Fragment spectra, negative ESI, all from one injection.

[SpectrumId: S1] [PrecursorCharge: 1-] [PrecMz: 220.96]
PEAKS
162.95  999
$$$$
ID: Ion formula C8H5Cl2O3-; adduct and structure open. The selected precursor is its M+2 isotope peak. Eluted at 1738 s. CE 35.

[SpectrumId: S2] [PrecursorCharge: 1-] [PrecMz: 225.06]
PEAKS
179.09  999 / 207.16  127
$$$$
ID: Ion formula probably C7H13O8-. This scan alone may not settle the call. Eluted at 1739 s. CE 35.

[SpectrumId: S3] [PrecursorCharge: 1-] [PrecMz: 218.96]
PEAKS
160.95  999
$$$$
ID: Ion formula probably C8H5Cl2O3-. This scan alone may not settle the call. Eluted at 1739 s. CE 35.

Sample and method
Listed for the study as a whole: Jatropha curcas, blank sample
Instrument: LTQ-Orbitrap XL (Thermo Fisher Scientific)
Run details: tissue: fruit; organism: Jatropha curcas; isolate: KDRI2022_SE15_JC0001; dev stage: stage 1 (female flower-buds)
Dataset: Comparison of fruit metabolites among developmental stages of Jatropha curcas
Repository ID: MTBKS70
